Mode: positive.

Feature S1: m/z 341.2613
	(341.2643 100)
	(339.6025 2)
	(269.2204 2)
Best ion formula, uncertain: C18H38NaO4+. This ion alone may not settle the call. Estimated probability 0.72. tR 2.7 min.

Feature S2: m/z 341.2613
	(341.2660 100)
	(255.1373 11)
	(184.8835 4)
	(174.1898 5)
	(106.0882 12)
The ion is C18H38NaO4+. This ion alone may not settle the call. tR 2.7 min.

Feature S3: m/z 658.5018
	(643.3173 17)
	(641.4771 21) <C33H69O11+ (NH3 lost)>
	(198.1450 21)
	(177.1105 64) <C8H17O4+>
	(133.0848 100) <C6H13O3+>
	(127.1471 18) <C9H19+>
	(108.0830 33)
	(89.0597 21) <C4H9O2+>
	(85.0988 18)
	(59.0488 26) <C3H7O+>
C33H72NO11+; most likely C33H68O11 as [M+NH4]+. No structure assigned. A better scan would help confirm this. Estimated probability 0.74. tR 2.7 min.
Possible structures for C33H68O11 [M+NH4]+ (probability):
C13-Alcohol-10-ethoxylate, CCCCCCCCCCCCCOCCOCCOCCOCCOCCOCCOCCOCCOCCOCCO, p=31%
CCCCCCCCCCCCOCCOCCCOCCOCCOCCOCCOCCOCCOCCOCCO, p=3%
CC(C)CCCCCCCCCCOCCOCCOCCOCCOCCOCCOCCOCCOCCOCCO, p=3%
CCCCCCCOCCOCCOCCOCCOCCOCCOCCOCCOCCOCCOCCCCCC, p=3%
something else, p=60%

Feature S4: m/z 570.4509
	(570.4471 20)
	(553.4279 34) <C29H61O9+ (NH3 lost)>
	(371.2222 37)
	(221.1354 22) <C10H21O5+>
	(177.1123 23) <C8H17O4+>
	(133.0858 100) <C6H13O3+>
	(103.0776 25)
	(89.0601 98) <C4H9O2+>
	(85.0991 27)
	(71.0856 20) <C5H11+>
C29H64NO9+; most likely C29H60O9 as [M+NH4]+. No structure assigned. A better scan would help confirm this. Estimated probability 0.70. tR 2.7 min.
Possible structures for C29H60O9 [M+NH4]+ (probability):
CCCCCCCCCCCCCOCCOCCOCCOCCOCCOCCOCCOCCO, p=14%
something else, p=86%

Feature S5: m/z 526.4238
	(510.4046 33)
	(509.4034 100) <C27H57O8+ (NH3 lost)>
	(327.1982 15) <C14H31O8+>
	(221.1348 9)
	(177.1092 12)
	(133.0843 27)
	(117.0938 7)
	(89.0616 8)
	(85.0990 7)
	(71.0848 14) <C5H11+>
[M+NH4]+ of C27H56O8; a weak lead is CCCCCCCCCCCCCOCCOCCOCCOCCOCCOCCOCCO or something close to it. A better scan would help confirm this. Estimated probability 0.56. tR 2.7 min.
Possible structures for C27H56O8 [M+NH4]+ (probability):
CCCCCCCCCCCCCOCCOCCOCCOCCOCCOCCOCCO, p=56%
CC(C)CCCCCCCCCCOCCOCCOCCOCCOCCOCCOCCO, p=3%
something else, p=41%

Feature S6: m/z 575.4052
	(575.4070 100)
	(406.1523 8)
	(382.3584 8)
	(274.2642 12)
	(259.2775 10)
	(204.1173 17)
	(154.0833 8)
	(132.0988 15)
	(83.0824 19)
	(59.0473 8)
Best ion formula, uncertain: C29H60NaO9+. This ion alone may not settle the call. tR 2.7 min.

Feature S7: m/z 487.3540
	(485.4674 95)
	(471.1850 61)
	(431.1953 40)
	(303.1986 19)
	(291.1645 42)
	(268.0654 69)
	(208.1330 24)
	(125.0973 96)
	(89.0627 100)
Best ion formula, uncertain: C25H52NaO7+. This ion alone may not settle the call. tR 2.7 min.

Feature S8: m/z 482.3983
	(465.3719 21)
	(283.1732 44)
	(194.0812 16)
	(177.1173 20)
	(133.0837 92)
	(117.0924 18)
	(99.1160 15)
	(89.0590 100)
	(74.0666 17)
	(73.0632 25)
Best ion formula, uncertain: C25H56NO7+. A better scan would help confirm this. tR 2.7 min.

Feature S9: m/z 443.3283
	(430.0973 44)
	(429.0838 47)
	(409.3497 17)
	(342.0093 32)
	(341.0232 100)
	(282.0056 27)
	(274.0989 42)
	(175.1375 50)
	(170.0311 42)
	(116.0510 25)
Likely siloxane background ion. A better scan would help confirm this. Estimated probability 0.93. tR 2.8 min.

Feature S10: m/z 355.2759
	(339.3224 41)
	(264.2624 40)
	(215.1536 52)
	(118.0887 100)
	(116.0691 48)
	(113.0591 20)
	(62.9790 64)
Likely siloxane background ion. A better scan would help confirm this. Estimated probability 0.93. tR 2.8 min.

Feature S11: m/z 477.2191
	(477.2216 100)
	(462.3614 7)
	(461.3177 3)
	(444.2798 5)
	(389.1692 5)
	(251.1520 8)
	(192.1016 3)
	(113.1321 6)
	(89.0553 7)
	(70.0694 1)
The ion is C27H34NaO6+. A better scan would help confirm this. tR 2.8 min.

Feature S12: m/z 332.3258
	(332.3286 15) <C23H42N+ precursor>
	(213.2405 4)
	(212.2363 15) <C14H30N+>
	(120.0892 8)
	(119.0850 100) <C9H11+>
	(58.0637 6) <C3H8N+>
[M]+ of C23H42N; probably dodecyl-[(4-ethylphenyl)methyl]-dimethylazanium, CCCCCCCCCCCC[N+](C)(C)Cc1ccc(CC)cc1 or a near isomer. Estimated probability 0.72. tR 2.8 min.
Possible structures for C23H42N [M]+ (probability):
dodecyl-[(4-ethylphenyl)methyl]-dimethylazanium, CCCCCCCCCCCC[N+](C)(C)Cc1ccc(CC)cc1, p=72%
something else, p=28%

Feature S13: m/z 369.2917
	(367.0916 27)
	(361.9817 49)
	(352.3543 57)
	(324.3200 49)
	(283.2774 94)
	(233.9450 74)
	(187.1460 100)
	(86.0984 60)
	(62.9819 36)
Likely siloxane background ion. A better scan would help confirm this. Estimated probability 0.93. tR 2.9 min.

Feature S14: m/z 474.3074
	(474.3126 100) <C28H45NO3P+ precursor>
	(420.2614 2) <C24H39NO3P+ (C4H6 lost)>
	(419.2527 12)
	(418.2508 35) <C24H37NO3P+ (C4H8 lost)>
	(363.1995 2)
	(363.1842 2)
	(362.1844 16) <C20H29NO3P+>
	(306.1236 7) <C16H21NO3P+>
	(250.0614 2) <C12H13NO3P+>
	(57.0713 3) <C4H9+>
Best ion formula, uncertain: C28H45NO3P+. Estimated probability 0.53. tR 3.0 min.
Possible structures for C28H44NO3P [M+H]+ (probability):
CC(C)(C)c1ccc(OP(N)(=O)Oc2ccc(C(C)(C)C)cc2C(C)(C)C)c(C(C)(C)C)c1 (in silico), p=13%
something else, p=87%

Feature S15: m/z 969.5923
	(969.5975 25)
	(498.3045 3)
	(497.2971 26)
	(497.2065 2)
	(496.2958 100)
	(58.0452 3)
Best ion formula, uncertain: C56H88N2NaO6P2+. This ion alone may not settle the call. Estimated probability 0.75. tR 3.0 min.

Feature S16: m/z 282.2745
	(265.2512 100) <C18H33O+ (NH3 lost)>
	(248.2411 24)
	(247.2415 33) <C18H31+ (H2O + NH3 lost)>
	(163.1460 26)
	(125.0955 25) <C8H13O+>
	(114.0913 37) <C6H12NO+>
	(111.1165 45) <C8H15+>
	(97.1014 67) <C7H13+>
	(71.0861 40) <C5H11+>
	(69.0695 70) <C5H9+>
Tentatively the lipid FA 18:1 amide (C18H35NO, [M+H]+). Estimated probability 0.66. tR 3.0 min.

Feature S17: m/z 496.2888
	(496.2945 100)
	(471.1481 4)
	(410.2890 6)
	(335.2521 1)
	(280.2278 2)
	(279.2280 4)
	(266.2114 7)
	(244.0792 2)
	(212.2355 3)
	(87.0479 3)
Best ion formula, uncertain: C28H44NNaO3P+. This ion alone may not settle the call. tR 3.0 min.

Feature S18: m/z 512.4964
	(512.5026 100) <C32H66NO3+ precursor>
	(285.2655 2)
	(284.2686 3)
	(283.2645 11) <C18H35O2+>
	(274.2719 2) <C16H36NO2+>
	(256.2610 20) <C16H34NO+>
	(228.2273 3)
	(133.0894 3)
	(73.0265 2) <C3H5O2+>
	(71.0842 2) <C5H11+>
Best ion formula, uncertain: C32H66NO3+. A better scan would help confirm this. Estimated probability 0.70. tR 3.3 min.

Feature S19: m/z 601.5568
	(601.5632 100) <C37H74N2NaO2+ precursor>
	(597.9623 1)
	(433.2543 3)
	(350.3422 3) <C23H44NO+>
	(341.3497 1) <C21H45N2O+>
	(321.2319 1)
	(294.2727 1) <C17H37NNaO+>
	(184.1067 1)
	(86.0953 7) <C5H12N+>
	(86.0768 1)
C37H74N2NaO2+; most likely C37H74N2O2 as [M+Na]+. No structure assigned. Likely class: Fatty Acyls. This ion alone may not settle the call. Estimated probability 0.85. tR 3.4 min.

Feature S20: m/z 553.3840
	(553.3901 100) <C30H58NaO5S+ precursor>
	(315.1794 4)
	(314.1819 12)
	(313.3437 2)
	(313.1801 97)
	(313.1469 2)
	(297.2944 3)
	(265.2029 8)
	(263.2036 9) <C14H31O2S+>
	(85.1000 2)
Best ion formula, uncertain: C30H58NaO5S+. Estimated probability 0.71. tR 3.5 min.
Possible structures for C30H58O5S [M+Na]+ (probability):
Didodecyl 3,3'-sulphinylbispropionate, CCCCCCCCCCCCOC(=O)CC[S+]([O-])CCC(=O)OCCCCCCCCCCCC, p=37%
something else, p=63%

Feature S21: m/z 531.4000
	(345.2075 32) <C21H29O4+>
	(143.0172 21)
	(111.1203 21)
	(106.0013 17)
	(105.0009 100)
	(97.0978 17)
	(85.1000 62) <C6H13+>
	(73.0294 54) <C3H5O2+>
	(67.0531 19) <C5H7+>
	(57.0689 94) <C4H9+>
Best ion formula, uncertain: C33H55O5+. This ion alone may not settle the call. Estimated probability 0.77. tR 3.5 min.

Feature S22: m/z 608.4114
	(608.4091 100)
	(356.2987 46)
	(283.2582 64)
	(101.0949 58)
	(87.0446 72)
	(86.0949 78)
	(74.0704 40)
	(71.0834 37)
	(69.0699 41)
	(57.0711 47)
Small ions: 87.0446 C4H7O2+, 86.0949 C5H12N+, 74.0704 C2H8N3+, 69.0699 C5H9+, 57.0711 C4H9+. No formula scored well. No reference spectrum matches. tR 3.6 min.

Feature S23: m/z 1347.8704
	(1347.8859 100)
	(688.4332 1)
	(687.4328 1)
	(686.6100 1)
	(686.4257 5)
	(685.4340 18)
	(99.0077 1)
The ion is C84H126NaO8P2+. This ion alone may not settle the call. tR 3.8 min.

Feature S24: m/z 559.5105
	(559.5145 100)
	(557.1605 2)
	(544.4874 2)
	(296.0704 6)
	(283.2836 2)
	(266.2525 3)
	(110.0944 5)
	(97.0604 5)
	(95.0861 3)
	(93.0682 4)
Best ion formula, uncertain: C34H68N2NaO2+. This ion alone may not settle the call. tR 3.9 min.

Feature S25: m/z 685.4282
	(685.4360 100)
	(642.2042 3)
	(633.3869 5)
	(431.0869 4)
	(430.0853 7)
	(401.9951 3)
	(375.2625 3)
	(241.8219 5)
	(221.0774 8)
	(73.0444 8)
Best ion formula, uncertain: C42H63NaO4P+. This ion alone may not settle the call. tR 4.0 min.

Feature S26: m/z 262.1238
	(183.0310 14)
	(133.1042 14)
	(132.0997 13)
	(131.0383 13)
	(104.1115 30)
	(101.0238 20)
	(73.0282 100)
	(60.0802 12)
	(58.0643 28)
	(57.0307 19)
Small ions: 73.0282 C3H5O2+, 60.0802 C3H10N+, 58.0643 C3H8N+. No formula scored well. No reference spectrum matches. tR 4.0 min.

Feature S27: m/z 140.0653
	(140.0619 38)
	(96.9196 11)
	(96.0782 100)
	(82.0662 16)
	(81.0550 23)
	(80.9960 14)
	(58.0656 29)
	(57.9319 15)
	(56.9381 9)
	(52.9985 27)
No formula scored well. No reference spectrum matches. tR 4.0 min.

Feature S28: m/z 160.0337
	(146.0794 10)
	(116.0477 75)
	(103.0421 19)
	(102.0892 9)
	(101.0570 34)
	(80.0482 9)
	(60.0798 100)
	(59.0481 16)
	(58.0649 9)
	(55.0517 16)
No formula scored well. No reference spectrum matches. tR 4.0 min.

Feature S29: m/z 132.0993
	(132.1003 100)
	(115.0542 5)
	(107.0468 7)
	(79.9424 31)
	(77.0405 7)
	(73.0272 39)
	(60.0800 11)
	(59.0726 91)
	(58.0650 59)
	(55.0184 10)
Mass differences fit C3H9N to 73.0272. Small ions: 73.0272 C3H5O2+, 60.0800 C3H10N+, 58.0650 C3H8N+. No formula scored well. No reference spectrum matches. tR 4.1 min.

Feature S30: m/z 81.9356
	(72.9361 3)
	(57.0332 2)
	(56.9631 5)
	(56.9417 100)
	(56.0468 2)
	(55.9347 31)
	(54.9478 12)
Likely inorganic or metal-containing ion. Estimated probability 0.80. tR 4.2 min.

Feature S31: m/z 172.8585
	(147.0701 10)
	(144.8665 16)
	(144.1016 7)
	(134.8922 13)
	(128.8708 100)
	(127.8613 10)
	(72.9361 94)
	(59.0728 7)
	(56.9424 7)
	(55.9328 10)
Likely inorganic or metal-containing ion. Estimated probability 0.80. tR 4.2 min.

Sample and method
Organism or sample type: Antarctic bacteria
Instrument: Agilent QTOF
Treatment: sodium nitroprusside (SNP)
Medium: GYA
Dataset: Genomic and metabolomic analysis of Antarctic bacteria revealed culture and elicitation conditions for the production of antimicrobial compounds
Tags: Metabolome, Antarctic, Bacteria
